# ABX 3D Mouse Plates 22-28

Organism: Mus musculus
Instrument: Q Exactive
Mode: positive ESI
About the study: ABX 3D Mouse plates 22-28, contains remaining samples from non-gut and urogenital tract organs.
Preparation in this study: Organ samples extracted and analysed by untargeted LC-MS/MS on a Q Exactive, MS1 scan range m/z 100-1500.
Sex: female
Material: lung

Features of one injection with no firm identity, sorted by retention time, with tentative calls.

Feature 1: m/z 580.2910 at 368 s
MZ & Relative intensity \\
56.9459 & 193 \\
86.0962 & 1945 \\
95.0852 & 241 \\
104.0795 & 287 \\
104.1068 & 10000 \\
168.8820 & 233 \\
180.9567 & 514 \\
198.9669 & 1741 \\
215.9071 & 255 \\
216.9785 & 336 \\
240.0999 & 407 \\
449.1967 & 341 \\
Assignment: Ranked ion formulas (unconfirmed): C28H47NNaO8S+ 0.18. Fragments with one fitting formula: 104.1068 C5H14NO+, 86.0962 C5H12N+. Commonly read as 104.1068 (choline), 86.0962 (leucine or isoleucine immonium), though other structures fit.

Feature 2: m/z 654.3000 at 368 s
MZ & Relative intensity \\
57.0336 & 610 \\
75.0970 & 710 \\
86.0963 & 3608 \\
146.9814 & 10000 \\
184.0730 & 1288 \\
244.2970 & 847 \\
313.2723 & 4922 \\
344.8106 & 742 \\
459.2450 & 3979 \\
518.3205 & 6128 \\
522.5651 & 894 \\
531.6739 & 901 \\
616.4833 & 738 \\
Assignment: Ranked ion formulas (unconfirmed): C30H50NNaO11P+ 0.24. Fragments with one fitting formula: 86.0963 C5H12N+, 57.0336 C3H5O+.

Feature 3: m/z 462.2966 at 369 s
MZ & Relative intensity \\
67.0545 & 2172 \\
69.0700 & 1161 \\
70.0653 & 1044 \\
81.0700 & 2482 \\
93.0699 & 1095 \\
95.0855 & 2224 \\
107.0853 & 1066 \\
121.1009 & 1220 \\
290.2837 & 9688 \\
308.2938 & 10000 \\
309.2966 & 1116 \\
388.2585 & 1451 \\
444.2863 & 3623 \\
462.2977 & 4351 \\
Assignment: Probably LPE O-18:3, C23H44NO6P, as [M+H]+.
Peak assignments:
  67.0545 = C5H7+
  69.0700 = C5H9+
  70.0653 = C4H8N+
  81.0700 = C6H9+
  93.0699 = C7H9+
  95.0855 = C7H11+
  107.0853 = C8H11+
  121.1009 = C9H13+
  290.2837 = C20H36N+
  308.2938 = C20H38NO+
  444.2863 = C23H43NO5P+
  462.2977 = C23H45NO6P+ (precursor)

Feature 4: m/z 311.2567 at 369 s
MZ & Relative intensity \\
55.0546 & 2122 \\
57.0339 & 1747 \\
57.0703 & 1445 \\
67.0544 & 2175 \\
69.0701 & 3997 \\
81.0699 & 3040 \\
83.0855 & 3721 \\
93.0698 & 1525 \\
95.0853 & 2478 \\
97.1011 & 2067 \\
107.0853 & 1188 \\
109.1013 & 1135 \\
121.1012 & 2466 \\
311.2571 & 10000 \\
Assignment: A weak lead: MG 16:1, C19H36O4, [M+H-H2O]+.
Peak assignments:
  55.0546 = C4H7+
  57.0339 = C3H5O+
  57.0703 = C4H9+
  67.0544 = C5H7+
  69.0701 = C5H9+
  81.0699 = C6H9+
  83.0855 = C6H11+
  93.0698 = C7H9+
  95.0853 = C7H11+
  97.1011 = C7H13+
  107.0853 = C8H11+
  109.1013 = C8H13+
  121.1012 = C9H13+
  311.2571 = C19H35O3+ (precursor)

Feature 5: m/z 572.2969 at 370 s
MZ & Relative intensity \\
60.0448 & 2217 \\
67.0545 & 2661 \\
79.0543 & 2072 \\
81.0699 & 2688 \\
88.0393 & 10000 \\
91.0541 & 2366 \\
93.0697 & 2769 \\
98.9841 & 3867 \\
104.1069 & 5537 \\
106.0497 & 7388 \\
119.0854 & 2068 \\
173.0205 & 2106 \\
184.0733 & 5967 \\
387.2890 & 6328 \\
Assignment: A weak lead: LPS 22:5, C28H46NO9P, [M+H]+.
Peak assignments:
  60.0448 = C2H6NO+
  67.0545 = C5H7+
  79.0543 = C6H7+
  81.0699 = C6H9+
  88.0393 = C3H6NO2+
  91.0541 = C7H7+
  93.0697 = C7H9+
  98.9841 = H4O4P+
  104.1069 = C5H14NO+
  106.0497 = C3H8NO3+
  119.0854 = C9H11+
  173.0205 = C3H10O6P+
  184.0733 = C5H15NO4P+
  387.2890 = C25H39O3+

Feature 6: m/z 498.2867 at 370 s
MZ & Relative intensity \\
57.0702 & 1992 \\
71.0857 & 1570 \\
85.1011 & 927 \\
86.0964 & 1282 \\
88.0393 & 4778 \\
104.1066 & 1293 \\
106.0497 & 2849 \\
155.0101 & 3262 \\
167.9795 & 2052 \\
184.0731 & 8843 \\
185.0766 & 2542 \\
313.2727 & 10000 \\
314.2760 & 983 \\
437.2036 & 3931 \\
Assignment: Fragments with one fitting formula: 106.0497 C3H8NO3+, 104.1066 C5H14NO+, 88.0393 C3H6NO2+, 86.0964 C5H12N+, 85.1011 C6H13+, 71.0857 C5H11+, 57.0702 C4H9+.

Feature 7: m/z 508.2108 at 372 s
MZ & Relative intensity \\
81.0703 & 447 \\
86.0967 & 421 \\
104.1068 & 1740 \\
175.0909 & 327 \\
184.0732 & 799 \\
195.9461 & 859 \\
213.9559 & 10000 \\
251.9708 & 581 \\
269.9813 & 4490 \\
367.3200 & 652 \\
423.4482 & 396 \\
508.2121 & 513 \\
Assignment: Ranked ion formulas (unconfirmed): C18H35N3NaO12+ 0.19. Fragments with one fitting formula: 104.1068 C5H14NO+. Commonly read as 104.1068 (choline), though other structures fit.

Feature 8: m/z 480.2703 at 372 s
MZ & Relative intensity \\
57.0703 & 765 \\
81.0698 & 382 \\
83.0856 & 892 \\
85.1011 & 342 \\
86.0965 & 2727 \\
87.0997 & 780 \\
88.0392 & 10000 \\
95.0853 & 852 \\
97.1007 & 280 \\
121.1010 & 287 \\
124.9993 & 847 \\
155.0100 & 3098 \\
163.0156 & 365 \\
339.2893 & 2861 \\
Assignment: Ion formula probably C22H43NO8P+.
Peak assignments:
  57.0703 = C4H9+
  83.0856 = C6H11+
  86.0965 = C5H12N+
  88.0392 = C3H6NO2+
  95.0853 = C7H11+
  124.9993 = C2H6O4P+
  155.0100 = C3H8O5P+
  339.2893 = C21H39O3+
